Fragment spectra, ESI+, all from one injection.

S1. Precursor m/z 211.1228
[70.065, 2] "C4H8N+ loss of C10H7N",[86.094, 2],[115.055, 1] "C9H7+ loss of C5H8N2",[129.055, 1],[140.048, 1],[154.064, 20],[155.071, 4],[181.075, 15] "C12H9N2+ loss of C2H6",[182.084, 26] "C12H10N2+•",[183.087, 3],[195.090, 1],[211.123, 100] "C14H15N2+ (precursor)"
Tentative composition C14H15N2+. This spectrum alone may not be enough to confirm it. (p = 0.82). Elutes at 326 s.
Structure candidates for C14H14N2 [M+H]+, most likely first: 0.46 1-propyl-9H-pyrido[3,4-b]indole, CCCc1nccc2c1[nH]c1ccccc12; 0.54 none of these

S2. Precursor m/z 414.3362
[98.097, 12] "C6H12N+",[206.198, 1],[210.139, 1],[215.101, 1],[414.335, 100] "C27H44NO2+ (precursor)"
Tentative composition C27H44NO2+. (p = 0.88). Elutes at 332 s.
Structure candidates for C27H43NO2 [M+H]+, most likely first: 0.35 Ziebeimine, CC1CCC2C(C)C3=C(CN2C1)C1CC2C(CC(O)C4CC(O)CCC42C)C1CC3; 0.10 Veralkamine, CC1CCC(C(C)C2(C)C3=CCC4C(CC=C5CC(O)CCC54C)C3CC2O)NC1; 0.55 none of these

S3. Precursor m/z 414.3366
[98.097, 12] "C6H12N+",[206.187, 2],[414.336, 100] "C27H44NO2+ (precursor)"
Tentative composition C27H44NO2+. This scan alone may not settle the call. (p = 0.88). Elutes at 338 s.
Structure candidates for C27H43NO2 [M+H]+, most likely first: 0.34 Veralkamine, CC1CCC(C(C)C2(C)C3=CCC4C(CC=C5CC(O)CCC54C)C3CC2O)NC1; 0.15 Ziebeimine, CC1CCC2C(C)C3=C(CN2C1)C1CC2C(CC(O)C4CC(O)CCC42C)C1CC3; 0.03 CC1CCC2C(C)C3C(CC4C5CC=C6CC(O)CCC6(C)C5CCC43C)ON2C1; 0.48 none of these

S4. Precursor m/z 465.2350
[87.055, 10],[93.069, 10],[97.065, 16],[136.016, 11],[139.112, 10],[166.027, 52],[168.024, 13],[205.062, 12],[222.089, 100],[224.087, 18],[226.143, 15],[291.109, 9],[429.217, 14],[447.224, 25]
Neutral losses: H2O to 447.224. Small ions: 139.112 C9H15O+, 97.065 C6H9O+, 93.069 C7H9+, 87.055 C3H7N2O+. Elutes at 355 s.

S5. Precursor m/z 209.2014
[127.122, 11] "C7H15N2+ loss of C6H10",[130.122, 4],[209.201, 100] "C13H25N2+ (precursor)"
C13H25N2+; most likely C13H24N2 as [M+H]+. No structure assigned. This scan alone may not settle the call. (p = 0.78). Elutes at 363 s.

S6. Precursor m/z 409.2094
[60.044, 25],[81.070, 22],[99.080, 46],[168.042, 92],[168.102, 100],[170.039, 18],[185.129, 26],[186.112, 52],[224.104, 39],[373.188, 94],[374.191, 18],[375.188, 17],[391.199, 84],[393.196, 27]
Neutral losses: H2O to 391.199, 2 H2O to 373.188. Small ions: 99.080 C6H11O+, 81.070 C6H9+, 60.044 C2H6NO+. Elutes at 382 s.

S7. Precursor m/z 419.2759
[81.071, 3],[95.086, 3],[97.029, 4],[109.102, 19] "C8H13+",[111.056, 8] "C5H7N2O+",[114.054, 3],[383.254, 100] "C20H35N2O5+ loss of 2 H2O",[384.256, 9],[419.276, 14] "C20H39N2O7+ (precursor)"
C20H39N2O7+; most likely C20H38N2O7 as [M+H]+. No structure assigned. (p = 0.85). Elutes at 392 s.

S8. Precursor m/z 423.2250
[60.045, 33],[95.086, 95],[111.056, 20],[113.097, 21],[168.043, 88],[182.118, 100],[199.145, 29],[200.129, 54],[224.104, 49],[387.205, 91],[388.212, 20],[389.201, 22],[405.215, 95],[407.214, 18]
Neutral losses: H2O to 405.215, 2 H2O to 387.205. Small ions: 111.056 C5H7N2O+, 95.086 C7H11+, 60.045 C2H6NO+. Candidate ion formulas, none certain: C23H32N2NaO4+ (score 0.28, explains 79%). Elutes at 421 s.

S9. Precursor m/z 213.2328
[101.109, 3],[130.158, 10] "C8H20N+ loss of C5H9N",[157.171, 3],[213.232, 100] "C13H29N2+ (precursor)"
C13H29N2+; most likely C13H28N2 as [M+H]+. No structure assigned. (p = 0.74). Elutes at 452 s.
Structure candidates for C13H28N2 [M+H]+, most likely first: 0.07 N,N,N'-tributylmethanimidamide, CCCCN=CN(CCCC)CCCC; 0.05 N,N-dibutylpentanimidamide, CCCCC(=N)N(CCCC)CCCC; 0.05 N,N-bis(2-methylpropyl)piperidin-1-amine, CC(C)CN(CC(C)C)N1CCCCC1; 0.83 none of these

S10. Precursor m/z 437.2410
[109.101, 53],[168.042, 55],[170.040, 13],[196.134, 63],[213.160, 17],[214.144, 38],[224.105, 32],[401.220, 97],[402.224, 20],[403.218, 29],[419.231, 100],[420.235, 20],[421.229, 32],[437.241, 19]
Neutral losses: H2O to 419.231, 2 H2O to 401.220. Small ions: 109.101 C8H13+. Elutes at 461 s.

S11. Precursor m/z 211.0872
[86.096, 2],[115.055, 24] "C9H7+ loss of C4H4N2O",[116.055, 2],[140.050, 11] "C10H6N+ loss of C3H5NO",[141.058, 3],[167.061, 3] "C11H7N2+ loss of C2H4O",[168.070, 7],[169.077, 15] "C11H9N2+ loss of C2H2O",[193.076, 9] "C13H9N2+ loss of H2O",[211.087, 100] "C13H11N2O+ (precursor)"
Tentatively 1-acetyl beta carboline, CC(=O)c1nccc2c1[nH]c1ccccc12 or a related isomer (C13H10N2O, [M+H]+). (p = 0.58). Elutes at 462 s.
Structure candidates for C13H10N2O [M+H]+, most likely first: 0.47 1-acetyl beta carboline, CC(=O)c1nccc2c1[nH]c1ccccc12; 0.06 1-(1H-perimidin-2-yl)ethanone, CC(=O)C1=Nc2cccc3cccc(c23)N1; 0.03 1-(9H-pyrido[3,4-b]indol-4-yl)ethanone, CC(=O)c1cncc2[nH]c3ccccc3c12; 0.44 none of these

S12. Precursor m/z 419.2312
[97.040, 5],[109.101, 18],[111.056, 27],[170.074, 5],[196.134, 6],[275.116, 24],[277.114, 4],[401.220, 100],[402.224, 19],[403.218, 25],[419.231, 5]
Neutral losses: H2O to 401.220. Small ions: 111.056 C5H7N2O+, 109.101 C8H13+, 97.040 C4H5N2O+. Elutes at 463 s.

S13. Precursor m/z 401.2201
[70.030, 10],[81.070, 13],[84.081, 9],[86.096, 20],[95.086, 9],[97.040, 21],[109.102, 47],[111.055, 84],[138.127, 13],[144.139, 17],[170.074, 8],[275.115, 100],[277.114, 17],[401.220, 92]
Small ions: 144.139 C8H18NO+, 138.127 C9H16N+, 111.055 C5H7N2O+, 109.102 C8H13+, 97.040 C4H5N2O+, 95.086 C7H11+, 86.096 C5H12N+, 84.081 C5H10N+, 81.070 C6H9+. Elutes at 463 s.

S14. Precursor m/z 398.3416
[98.097, 13] "C6H12N+",[126.129, 1] "C8H16N+",[398.342, 100] "C27H44NO+ (precursor)"
[M+H]+ of C27H43NO; best candidate, uncertain: Solanidine, CC1CCC2C(C)C3C(CC4C5CC=C6CC(O)CCC6(C)C5CCC43C)N2C1. Likely class: Steroids and steroid derivatives. (p = 0.56). Elutes at 467 s.
Structure candidates for C27H43NO [M+H]+, most likely first: 0.56 Solanidine, CC1CCC2C(C)C3C(CC4C5CC=C6CC(O)CCC6(C)C5CCC43C)N2C1; 0.05 CC1=C2CC3C(CC=C4CC(O)CCC43C)C2CCC1C(C)C1CCC(C)CN1; 0.39 none of these

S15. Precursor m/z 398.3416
[98.096, 13] "C6H12N+",[99.100, 1],[126.128, 1] "C8H16N+",[398.342, 100] "C27H44NO+ (precursor)"
[M+H]+ of C27H43NO; best candidate, uncertain: Solanidine, CC1CCC2C(C)C3C(CC4C5CC=C6CC(O)CCC6(C)C5CCC43C)N2C1. Likely class: Steroids and steroid derivatives. (p = 0.56). Elutes at 468 s.
Structure candidates for C27H43NO [M+H]+, most likely first: 0.56 Solanidine, CC1CCC2C(C)C3C(CC4C5CC=C6CC(O)CCC6(C)C5CCC43C)N2C1; 0.05 CC1=C2CC3C(CC=C4CC(O)CCC43C)C2CCC1C(C)C1CCC(C)CN1; 0.39 none of these

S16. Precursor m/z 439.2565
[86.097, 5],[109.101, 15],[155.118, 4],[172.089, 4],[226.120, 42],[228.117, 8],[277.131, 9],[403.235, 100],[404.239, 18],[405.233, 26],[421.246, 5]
Neutral losses: 2 H2O to 403.235. Small ions: 109.101 C8H13+. Elutes at 476 s.

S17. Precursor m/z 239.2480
[55.055, 1] "C4H7+ loss of C11H24N2",[101.107, 2] "C5H13N2+ loss of C10H18",[130.159, 1] "C8H20N+ loss of C7H11N",[157.170, 22] "C9H21N2+ loss of C6H10",[158.173, 1],[239.248, 100] "C15H31N2+ (precursor)"
C15H31N2+; most likely C15H30N2 as [M+H]+. No structure assigned. Likely class: Organonitrogen compounds. (p = 0.87). Elutes at 480 s.
Structure candidates for C15H30N2 [M+H]+, most likely first: 0.18 CCCCN(C=NC1CCCCC1)CCCC (in silico); 0.82 none of these

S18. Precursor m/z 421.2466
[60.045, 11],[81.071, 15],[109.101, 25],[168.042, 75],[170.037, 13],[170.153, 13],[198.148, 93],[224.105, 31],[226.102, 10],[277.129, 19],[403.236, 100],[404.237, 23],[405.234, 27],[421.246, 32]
Neutral losses: H2O to 403.236. Small ions: 109.101 C8H13+, 81.071 C6H9+, 60.045 C2H6NO+. Elutes at 481 s.

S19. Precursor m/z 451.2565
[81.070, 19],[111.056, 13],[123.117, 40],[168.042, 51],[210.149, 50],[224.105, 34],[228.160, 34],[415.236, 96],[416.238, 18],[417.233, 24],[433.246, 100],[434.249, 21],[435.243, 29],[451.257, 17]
Neutral losses: H2O to 433.246, 2 H2O to 415.236. Small ions: 123.117 C9H15+, 111.056 C5H7N2O+, 81.070 C6H9+. Elutes at 486 s.

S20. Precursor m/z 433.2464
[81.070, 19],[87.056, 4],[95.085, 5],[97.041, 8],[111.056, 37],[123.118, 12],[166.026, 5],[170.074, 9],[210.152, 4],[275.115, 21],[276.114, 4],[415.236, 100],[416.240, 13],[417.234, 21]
Neutral losses: H2O to 415.236. Small ions: 111.056 C5H7N2O+, 81.070 C6H9+. Elutes at 488 s.

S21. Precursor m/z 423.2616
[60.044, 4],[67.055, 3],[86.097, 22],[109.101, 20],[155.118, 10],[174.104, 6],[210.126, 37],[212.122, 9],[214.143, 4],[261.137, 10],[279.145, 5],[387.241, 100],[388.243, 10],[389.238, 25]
Neutral losses: 2 H2O to 387.241. Small ions: 155.118 C8H15N2O+, 109.101 C8H13+, 86.097 C5H12N+. Elutes at 505 s.

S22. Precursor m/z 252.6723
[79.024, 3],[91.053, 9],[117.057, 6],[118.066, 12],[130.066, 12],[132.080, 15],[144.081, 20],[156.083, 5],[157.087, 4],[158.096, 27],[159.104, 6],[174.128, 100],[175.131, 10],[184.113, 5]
Unassigned. Elutes at 510 s.

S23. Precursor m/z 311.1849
[57.071, 7],[109.028, 6] "C6H5O2+",[111.045, 11] "C6H7O2+",[153.055, 6] "C8H9O3+ loss of C9H18O2",[191.093, 5],[209.118, 75] "C12H17O3+ loss of C5H10O2",[210.121, 9],[237.112, 100] "C13H17O4+ loss of C4H10O",[238.118, 5]
C17H27O5+; most likely C17H26O5 as [M+H]+. No structure assigned. (p = 0.81). Elutes at 511 s.

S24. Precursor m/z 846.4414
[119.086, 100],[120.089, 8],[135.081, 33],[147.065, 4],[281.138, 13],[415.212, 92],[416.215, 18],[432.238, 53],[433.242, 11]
Small ions: 135.081 C9H11O+, 119.086 C9H11+. Elutes at 530 s.

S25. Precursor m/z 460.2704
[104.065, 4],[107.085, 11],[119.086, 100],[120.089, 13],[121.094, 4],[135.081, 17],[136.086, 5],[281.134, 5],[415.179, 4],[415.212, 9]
Small ions: 135.081 C9H11O+, 119.086 C9H11+, 107.085 C8H11+. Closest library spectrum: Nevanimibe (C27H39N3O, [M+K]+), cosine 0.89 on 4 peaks; too weak to name it. Elutes at 530 s.

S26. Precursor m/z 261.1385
[91.054, 4] "C7H7+ loss of C11H10N2",[115.054, 2] "C9H7+ loss of C9H10N2",[117.058, 5] "C8H7N+•",[128.062, 16] "C10H8+•",[129.070, 9] "C10H9+ loss of C8H8N2",[130.071, 2],[154.066, 4] "C11H8N+ loss of C7H9N",[155.066, 3],[156.082, 7] "C11H10N+ loss of C7H7N",[182.086, 2],[183.092, 34] "C12H11N2+ loss of C6H6",[184.097, 2],[201.102, 7],[261.139, 100] "C18H17N2+ (precursor)"
Tentatively 2,5-dibenzylpyrazine, c1ccc(Cc2cnc(Cc3ccccc3)cn2)cc1 or a related isomer (C18H16N2, [M+H]+). (p = 0.58). Elutes at 542 s.
Structure candidates for C18H16N2 [M+H]+, most likely first: 0.37 2,5-dibenzylpyrazine, c1ccc(Cc2cnc(Cc3ccccc3)cn2)cc1; 0.04 4,6-dibenzylpyrimidine, c1ccc(Cc2cc(Cc3ccccc3)ncn2)cc1; 0.59 none of these

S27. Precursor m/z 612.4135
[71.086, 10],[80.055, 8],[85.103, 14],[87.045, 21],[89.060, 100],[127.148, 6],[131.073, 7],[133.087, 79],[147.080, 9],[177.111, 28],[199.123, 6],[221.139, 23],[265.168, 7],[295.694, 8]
Small ions: 133.087 C6H13O3+, 127.148 C9H19+, 89.060 C4H9O2+, 71.086 C5H11+. Elutes at 573 s.

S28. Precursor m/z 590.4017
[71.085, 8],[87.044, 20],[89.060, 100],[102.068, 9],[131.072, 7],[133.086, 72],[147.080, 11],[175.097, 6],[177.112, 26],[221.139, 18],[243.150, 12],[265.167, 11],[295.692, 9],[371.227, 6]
Small ions: 133.086 C6H13O3+, 89.060 C4H9O2+, 87.044 C4H7O2+, 71.085 C5H11+. Candidate ion formulas, none certain: C29H56N3O9+ (score 0.17, explains 80%). Elutes at 574 s.

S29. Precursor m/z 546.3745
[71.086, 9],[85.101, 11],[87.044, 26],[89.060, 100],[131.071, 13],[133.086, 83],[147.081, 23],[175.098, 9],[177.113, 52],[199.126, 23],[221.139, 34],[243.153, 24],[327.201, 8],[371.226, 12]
Small ions: 133.086 C6H13O3+, 131.071 C6H11O3+, 89.060 C4H9O2+, 87.044 C4H7O2+, 85.101 C6H13+, 71.086 C5H11+. Candidate ion formulas, none certain: C27H52N3O8+ (score 0.19, explains 82%). Elutes at 575 s.

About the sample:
Source: Streptomyces sp. BRA-346
Instrument: ESI-qQTOF Impact II
Study design: Streptomyces sp. BRA-346 was grown in four culture media (A1, TSB, TSBY, ISP2) to compare secondary metabolite production. Ethyl acetate extracts were analysed by UPLC-MS/MS, with medium-only controls and DMSO blanks. A1 was grown in two independent batches (C3 and C5).
Extract: ethyl acetate crude extract
Method: positive mode UPLC-MS/MS
Medium: A1
Dataset: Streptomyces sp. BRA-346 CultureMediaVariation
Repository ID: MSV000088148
